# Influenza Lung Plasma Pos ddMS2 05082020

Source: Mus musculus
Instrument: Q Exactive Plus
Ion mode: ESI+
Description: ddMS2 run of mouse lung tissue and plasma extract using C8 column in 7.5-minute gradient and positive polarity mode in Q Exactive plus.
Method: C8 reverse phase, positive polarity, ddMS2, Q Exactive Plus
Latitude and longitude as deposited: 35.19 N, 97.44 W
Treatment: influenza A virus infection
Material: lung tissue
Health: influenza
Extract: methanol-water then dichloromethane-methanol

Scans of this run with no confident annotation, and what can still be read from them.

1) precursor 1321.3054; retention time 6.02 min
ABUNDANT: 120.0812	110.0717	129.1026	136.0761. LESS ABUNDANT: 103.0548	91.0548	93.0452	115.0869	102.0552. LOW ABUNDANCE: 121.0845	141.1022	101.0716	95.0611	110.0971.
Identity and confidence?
Small ions: 120.0812 C8H10N+, 110.0717 C5H8N3+, 103.0548 C8H7+. Often a marker: 120.0812 (phenylalanine immonium), 110.0717 (histidine immonium); isomers are possible.

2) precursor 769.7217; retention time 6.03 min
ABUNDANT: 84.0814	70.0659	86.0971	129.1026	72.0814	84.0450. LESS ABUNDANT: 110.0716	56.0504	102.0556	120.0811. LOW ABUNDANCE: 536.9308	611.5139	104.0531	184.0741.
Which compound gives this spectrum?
Small ions: 86.0971 C5H12N+, 84.0814 C5H10N+, 70.0659 C4H8N+. Often a marker: 84.0814 (lysine or pipecolate immonium), 70.0659 (proline immonium); isomers are possible.

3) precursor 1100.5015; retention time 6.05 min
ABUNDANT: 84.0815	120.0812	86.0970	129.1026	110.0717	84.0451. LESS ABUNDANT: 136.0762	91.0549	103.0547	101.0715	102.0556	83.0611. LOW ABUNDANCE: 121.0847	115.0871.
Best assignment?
Fragments: 120.0812 C8H10N+, 84.0815 C5H10N+. Tentative composition C53H70N11O15+.

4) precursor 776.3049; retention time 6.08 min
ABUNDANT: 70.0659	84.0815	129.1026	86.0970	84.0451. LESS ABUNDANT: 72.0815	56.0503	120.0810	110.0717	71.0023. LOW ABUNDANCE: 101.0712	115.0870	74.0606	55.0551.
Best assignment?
Small ions: 86.0970 C5H12N+, 84.0815 C5H10N+, 70.0659 C4H8N+. Often a marker: 86.0970 (leucine or isoleucine immonium), 84.0815 (lysine or pipecolate immonium), 70.0659 (proline immonium); isomers are possible.

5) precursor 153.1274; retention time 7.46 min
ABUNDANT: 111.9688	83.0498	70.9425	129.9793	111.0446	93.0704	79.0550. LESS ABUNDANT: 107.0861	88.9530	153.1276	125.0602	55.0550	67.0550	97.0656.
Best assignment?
C10H17O+; most likely C10H16O as [M+H]+. No structure assigned.

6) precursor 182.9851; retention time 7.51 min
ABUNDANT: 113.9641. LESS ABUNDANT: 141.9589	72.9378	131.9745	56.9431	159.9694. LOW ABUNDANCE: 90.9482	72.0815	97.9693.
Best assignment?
Likely inorganic or metal-containing ion.
